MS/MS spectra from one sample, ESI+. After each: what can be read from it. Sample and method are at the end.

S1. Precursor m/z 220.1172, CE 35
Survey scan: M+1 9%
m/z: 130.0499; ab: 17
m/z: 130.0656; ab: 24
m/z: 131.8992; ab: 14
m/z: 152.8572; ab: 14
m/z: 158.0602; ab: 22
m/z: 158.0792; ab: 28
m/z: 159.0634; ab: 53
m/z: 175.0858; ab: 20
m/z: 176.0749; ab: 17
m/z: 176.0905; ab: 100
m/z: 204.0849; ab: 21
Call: Best ion formula, uncertain: C9H18NO5+. A better scan would help confirm this. Much of the strong signal is not assigned to this ion. Retention time: 4.5 min.

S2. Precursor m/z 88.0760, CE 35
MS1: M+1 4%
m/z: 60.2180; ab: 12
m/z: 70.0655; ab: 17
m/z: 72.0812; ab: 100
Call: C4H10NO+; most likely C4H9NO as [M+H]+. No structure assigned. Retention time: 4.5 min.

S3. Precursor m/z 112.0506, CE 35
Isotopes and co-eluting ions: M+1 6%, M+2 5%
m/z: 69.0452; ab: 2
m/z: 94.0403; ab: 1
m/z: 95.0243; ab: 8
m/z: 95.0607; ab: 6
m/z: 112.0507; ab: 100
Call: Likely Cytosine, N=c1ccnc(O)[nH]1 (C4H5N3O, [M+H]+). Class: Diazines. Confidence 0.78. Retention time: 4.5 min.
Candidates for C4H5N3O [M+H]+, with the chance of each: 78% Cytosine, N=c1ccnc(O)[nH]1; 22% other
Peak formulas, by exact mass: m/z 69.0452 C3H5N2+ (HNCO lost); m/z 94.0403 C4H4N3+ (H2O lost); m/z 95.0243 C4H3N2O+ (NH3 lost); m/z 112.0507 C4H6N3O+ precursor

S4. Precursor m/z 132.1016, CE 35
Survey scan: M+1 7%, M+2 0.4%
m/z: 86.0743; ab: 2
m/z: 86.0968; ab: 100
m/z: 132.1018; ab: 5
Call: Composition C6H14NO2+; not identified further. Class: Carboxylic acids and derivatives. A better scan would help confirm this. Confidence 0.98. Retention time: 4.6 min.
Candidates for C6H13NO2 [M+H]+, with the chance of each: 29% Leucine, CC(C)CC(N)C(=O)O; 9% Isoleucine, CCC(C)C(N)C(=O)O; 3% Norleucine, CCCCC(N)C(=O)O; 59% other
Peak formulas, by exact mass: m/z 86.0968 C5H12N+ (CH2O2 lost); m/z 132.1018 C6H14NO2+ precursor

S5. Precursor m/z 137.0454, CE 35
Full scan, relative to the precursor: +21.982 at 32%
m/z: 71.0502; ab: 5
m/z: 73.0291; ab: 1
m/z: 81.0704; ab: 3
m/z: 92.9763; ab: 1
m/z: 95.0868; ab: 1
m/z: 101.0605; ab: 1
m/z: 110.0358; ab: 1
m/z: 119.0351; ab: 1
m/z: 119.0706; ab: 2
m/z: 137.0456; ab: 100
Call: Composition C5H5N4O+; not identified further. A better scan would help confirm this. Retention time: 4.6 min.

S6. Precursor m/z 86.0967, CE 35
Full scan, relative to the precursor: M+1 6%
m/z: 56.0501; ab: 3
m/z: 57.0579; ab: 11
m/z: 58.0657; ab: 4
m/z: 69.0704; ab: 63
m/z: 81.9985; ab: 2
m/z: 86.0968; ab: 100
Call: C5H12N+; most likely C5H11N as [M+H]+. No structure assigned. Confidence 0.82. Retention time: 4.7 min.
Peak formulas, by exact mass: m/z 56.0501 C3H6N+ (C2H6 lost); m/z 58.0657 C3H8N+ (C2H4 lost); m/z 69.0704 C5H9+ (NH3 lost); m/z 86.0968 C5H12N+ precursor

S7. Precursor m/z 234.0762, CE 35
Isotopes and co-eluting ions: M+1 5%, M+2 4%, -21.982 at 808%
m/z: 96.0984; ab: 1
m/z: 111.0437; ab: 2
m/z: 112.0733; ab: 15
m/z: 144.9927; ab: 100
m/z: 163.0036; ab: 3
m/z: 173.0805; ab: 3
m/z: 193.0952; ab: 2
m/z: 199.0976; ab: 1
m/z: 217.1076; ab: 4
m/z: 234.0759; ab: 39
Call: Tentatively C[N+](C)(CCO)CCCS(=O)(=O)[O-] (C7H17NO4S, [M+Na]+). Class: Organic sulfonic acids and derivatives. Confidence 0.58. Retention time: 4.7 min.
Candidates for C7H17NO4S [M+Na]+, with the chance of each: 58% C[N+](C)(CCO)CCCS(=O)(=O)[O-]; 42% other
Peak formulas, by exact mass: m/z 112.0733 C4H11NNaO+; m/z 144.9927 C3H6NaO3S+ (C4H11NO lost); m/z 234.0759 C7H17NNaO4S+ precursor

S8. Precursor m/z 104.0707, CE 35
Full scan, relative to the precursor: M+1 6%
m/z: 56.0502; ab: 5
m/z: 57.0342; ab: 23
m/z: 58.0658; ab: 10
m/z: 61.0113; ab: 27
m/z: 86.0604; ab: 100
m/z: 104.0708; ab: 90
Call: Tentatively 3-aminoisobutanoic acid, CC(CN)C(=O)O (C4H9NO2, [M+H]+). Confidence 0.61. Retention time: 4.7 min.
Candidates for C4H9NO2 [M+H]+, with the chance of each: 61% 3-aminoisobutanoic acid, CC(CN)C(=O)O; 39% other
Peak formulas, by exact mass: m/z 56.0502 C3H6N+ (CH4O2 lost); m/z 57.0342 C3H5O+ (CH5NO lost); m/z 58.0658 C3H8N+ (CH2O2 lost); m/z 86.0604 C4H8NO+ (H2O lost); m/z 104.0708 C4H10NO2+ precursor

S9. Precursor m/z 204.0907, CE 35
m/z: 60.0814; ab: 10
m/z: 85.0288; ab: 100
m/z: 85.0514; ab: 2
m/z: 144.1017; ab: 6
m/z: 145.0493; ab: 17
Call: By mass alone: 60.0814 C3H10N+. The spectrum may be mixed. Retention time: 4.8 min.

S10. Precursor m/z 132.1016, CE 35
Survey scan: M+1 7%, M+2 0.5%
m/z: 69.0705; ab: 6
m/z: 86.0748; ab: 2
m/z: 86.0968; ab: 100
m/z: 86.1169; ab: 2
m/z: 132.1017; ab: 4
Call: C6H14NO2+; most likely C6H13NO2 as [M+H]+. No structure assigned. Class: Carboxylic acids and derivatives. Confidence 0.85. Retention time: 4.9 min.
Candidates for C6H13NO2 [M+H]+, with the chance of each: 30% Norleucine, CCCCC(N)C(=O)O; 12% Leucine, CC(C)CC(N)C(=O)O; 3% Isoleucine, CCC(C)C(N)C(=O)O; 55% other
Peak formulas, by exact mass: m/z 69.0705 C5H9+ (CH5NO2 lost); m/z 86.0968 C5H12N+ (CH2O2 lost); m/z 132.1017 C6H14NO2+ precursor

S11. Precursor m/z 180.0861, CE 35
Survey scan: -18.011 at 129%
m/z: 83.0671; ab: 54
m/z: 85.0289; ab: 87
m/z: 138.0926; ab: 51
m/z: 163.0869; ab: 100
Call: Best ion formula, uncertain: C6H14NO5+. Retention time: 4.9 min.

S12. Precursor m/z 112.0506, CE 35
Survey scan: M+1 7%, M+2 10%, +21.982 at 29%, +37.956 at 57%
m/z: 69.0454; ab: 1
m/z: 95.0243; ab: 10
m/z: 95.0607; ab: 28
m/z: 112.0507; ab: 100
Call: Composition C4H6N3O+; not identified further. Retention time: 5.0 min.

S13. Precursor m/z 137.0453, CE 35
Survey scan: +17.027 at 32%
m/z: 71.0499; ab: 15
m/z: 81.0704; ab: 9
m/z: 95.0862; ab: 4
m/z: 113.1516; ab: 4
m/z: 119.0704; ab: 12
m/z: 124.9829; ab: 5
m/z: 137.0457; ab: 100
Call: Composition C5H5N4O+; not identified further. A better scan would help confirm this. Retention time: 5.0 min.

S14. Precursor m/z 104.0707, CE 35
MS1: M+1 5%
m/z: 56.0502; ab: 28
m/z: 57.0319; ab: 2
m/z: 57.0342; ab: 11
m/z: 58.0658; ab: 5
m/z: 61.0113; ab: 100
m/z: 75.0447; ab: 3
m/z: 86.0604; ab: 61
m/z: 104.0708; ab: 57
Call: Composition C4H10NO2+; not identified further. Confidence 1.00. Retention time: 5.1 min.
Peak formulas, by exact mass: m/z 56.0502 C3H6N+ (CH4O2 lost); m/z 57.0342 C3H5O+ (CH5NO lost); m/z 58.0658 C3H8N+ (CH2O2 lost); m/z 86.0604 C4H8NO+ (H2O lost); m/z 104.0708 C4H10NO2+ precursor

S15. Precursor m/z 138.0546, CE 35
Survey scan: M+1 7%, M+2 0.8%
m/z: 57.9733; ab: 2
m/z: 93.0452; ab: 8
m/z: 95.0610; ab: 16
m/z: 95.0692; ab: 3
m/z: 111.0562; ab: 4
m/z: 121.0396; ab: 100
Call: Best ion formula, uncertain: C7H8NO2+. A better scan would help confirm this. Much of the strong signal is not assigned to this ion. Retention time: 5.1 min.

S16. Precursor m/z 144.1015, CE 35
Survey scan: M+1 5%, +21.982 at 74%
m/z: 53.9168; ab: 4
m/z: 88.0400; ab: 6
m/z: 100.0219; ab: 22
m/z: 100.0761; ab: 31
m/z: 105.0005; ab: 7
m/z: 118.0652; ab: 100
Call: Best ion formula, uncertain: C7H14NO2+. Much of the strong signal is not assigned to this ion. Retention time: 5.2 min.

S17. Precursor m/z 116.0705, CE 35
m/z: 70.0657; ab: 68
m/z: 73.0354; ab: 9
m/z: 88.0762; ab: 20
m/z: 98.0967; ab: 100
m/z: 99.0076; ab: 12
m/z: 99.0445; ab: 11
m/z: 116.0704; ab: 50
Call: C5H10NO2+; most likely C5H9NO2 as [M+H]+. No structure assigned. The spectrum may be mixed. Retention time: 5.2 min.

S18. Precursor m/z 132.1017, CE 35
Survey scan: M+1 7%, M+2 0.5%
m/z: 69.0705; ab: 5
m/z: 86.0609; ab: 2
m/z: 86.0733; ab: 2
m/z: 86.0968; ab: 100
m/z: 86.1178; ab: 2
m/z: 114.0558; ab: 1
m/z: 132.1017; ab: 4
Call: [M+H]+ of C6H13NO2; a weak lead is Isoleucine, CCC(C)C(N)C(=O)O or something close to it. Class: Carboxylic acids and derivatives. Confidence 0.53. Retention time: 5.3 min.
Candidates for C6H13NO2 [M+H]+, with the chance of each: 53% Isoleucine, CCC(C)C(N)C(=O)O; 9% Leucine, CC(C)CC(N)C(=O)O; 3% Norleucine, CCCCC(N)C(=O)O; 35% other
Peak formulas, by exact mass: m/z 69.0705 C5H9+ (CH5NO2 lost); m/z 86.0968 C5H12N+ (CH2O2 lost); m/z 132.1017 C6H14NO2+ precursor

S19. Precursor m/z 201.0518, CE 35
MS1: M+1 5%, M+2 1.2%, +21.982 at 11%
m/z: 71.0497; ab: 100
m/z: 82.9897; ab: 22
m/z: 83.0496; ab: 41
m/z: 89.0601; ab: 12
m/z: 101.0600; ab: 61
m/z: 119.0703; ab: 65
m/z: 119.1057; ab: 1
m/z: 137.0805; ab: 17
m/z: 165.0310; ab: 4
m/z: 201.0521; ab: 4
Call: Likely OCC(CO)(CO)COP(O)O (C5H13O6P, [M+H]+). Confidence 0.72. Retention time: 5.3 min.
Candidates for C5H13O6P [M+H]+, with the chance of each: 72% OCC(CO)(CO)COP(O)O; 28% other
Peak formulas, by exact mass: m/z 71.0497 C4H7O+; m/z 82.9897 H4O3P+; m/z 83.0496 C5H7O+; m/z 89.0601 C4H9O2+; m/z 101.0600 C5H9O2+ (H5O4P lost); m/z 119.0703 C5H11O3+ (piece *CC(CO)(CO)CO); m/z 165.0310 C5H10O4P+ (2 H2O lost); m/z 201.0521 C5H14O6P+ precursor

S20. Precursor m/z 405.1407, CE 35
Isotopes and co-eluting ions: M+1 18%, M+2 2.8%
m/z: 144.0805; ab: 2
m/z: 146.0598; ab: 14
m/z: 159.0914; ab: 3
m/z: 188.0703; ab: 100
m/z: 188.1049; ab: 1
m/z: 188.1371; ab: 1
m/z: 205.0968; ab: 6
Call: Ranked ion formulas (unconfirmed): C21H22N2NaO5+ (score 0.61, explains 95%). Top candidate: [M+Na]+ of C21H22N2O5. Under C21H22N2NaO5+: assigned ions: 205.0968 C11H13N2O2+, 188.0703 C11H10NO2+, 146.0598 C9H8NO+. Retention time: 5.4 min.

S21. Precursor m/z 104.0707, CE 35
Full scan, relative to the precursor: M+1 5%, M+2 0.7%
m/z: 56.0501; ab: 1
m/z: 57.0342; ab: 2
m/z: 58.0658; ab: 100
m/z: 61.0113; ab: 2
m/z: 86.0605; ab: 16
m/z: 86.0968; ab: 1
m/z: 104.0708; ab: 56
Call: Likely 3-aminoisobutanoic acid, CC(CN)C(=O)O (C4H9NO2, [M+H]+). Confidence 0.70. Retention time: 5.5 min.
Candidates for C4H9NO2 [M+H]+, with the chance of each: 70% 3-aminoisobutanoic acid, CC(CN)C(=O)O; 30% other
Peak formulas, by exact mass: m/z 58.0658 C3H8N+ (CH2O2 lost); m/z 86.0605 C4H8NO+ (H2O lost); m/z 104.0708 C4H10NO2+ precursor

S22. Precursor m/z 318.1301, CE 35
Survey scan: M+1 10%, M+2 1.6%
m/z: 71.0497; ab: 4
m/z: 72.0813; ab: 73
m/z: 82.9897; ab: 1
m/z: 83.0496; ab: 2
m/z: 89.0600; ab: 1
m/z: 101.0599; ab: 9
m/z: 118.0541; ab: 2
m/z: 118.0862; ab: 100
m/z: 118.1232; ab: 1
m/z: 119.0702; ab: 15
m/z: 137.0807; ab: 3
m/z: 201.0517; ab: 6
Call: Ranked ion formulas (unconfirmed): C10H25NO8P+ (score 0.53, explains 100%); C12H20N3O7+ (score 0.13, explains 94%). Top candidate: [M+H]+ of C10H24NO8P. Under C10H25NO8P+: main product ions: 201.0517 C5H14O6P+, 119.0702 C5H11O3+, 118.0862 C5H12NO2+, 101.0599 C5H9O2+, 72.0813 C4H10N+, 71.0497 C4H7O+. Retention time: 5.5 min.

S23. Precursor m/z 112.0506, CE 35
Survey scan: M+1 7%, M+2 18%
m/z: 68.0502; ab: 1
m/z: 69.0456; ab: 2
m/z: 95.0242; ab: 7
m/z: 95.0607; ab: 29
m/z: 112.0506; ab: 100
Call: Composition C4H6N3O+; not identified further. Retention time: 5.5 min.

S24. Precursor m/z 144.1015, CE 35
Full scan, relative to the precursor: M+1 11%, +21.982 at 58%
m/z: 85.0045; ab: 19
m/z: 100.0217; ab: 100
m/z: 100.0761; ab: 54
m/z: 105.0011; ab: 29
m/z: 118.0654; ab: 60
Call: Best ion formula, uncertain: C7H14NO2+. Much of the strong signal is not assigned to this ion. Retention time: 5.6 min.

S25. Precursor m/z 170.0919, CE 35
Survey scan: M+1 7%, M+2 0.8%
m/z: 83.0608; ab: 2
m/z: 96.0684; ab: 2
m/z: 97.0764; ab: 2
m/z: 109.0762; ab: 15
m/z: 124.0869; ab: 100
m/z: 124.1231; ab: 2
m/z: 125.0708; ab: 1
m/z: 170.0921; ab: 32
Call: Likely 1-Methyl-L-histidine, Cn1cnc(CC(N)C(=O)O)c1 (C7H11N3O2, [M+H]+). Class: Carboxylic acids and derivatives. Confidence 0.79. Retention time: 5.6 min.
Candidates for C7H11N3O2 [M+H]+, with the chance of each: 79% 1-Methyl-L-histidine, Cn1cnc(CC(N)C(=O)O)c1; 4% 3-methylhistidine, Cn1cncc1CC(N)C(=O)O; 17% other
Peak formulas, by exact mass: m/z 109.0762 C6H9N2+ (CH3NO2 lost); m/z 124.0869 C6H10N3+ (CH2O2 lost); m/z 170.0921 C7H12N3O2+ precursor

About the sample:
Organism or sample type: Mus musculus
Acquired on: Thermo Q Exactive Orbitrap
Material: maternal serum
Genotype: wild type dam
Health: normal pregnancy (euglycemic)
Time: embryonic day 10
Treatment: 13C-glucose infusion of dam for 3 hours
Data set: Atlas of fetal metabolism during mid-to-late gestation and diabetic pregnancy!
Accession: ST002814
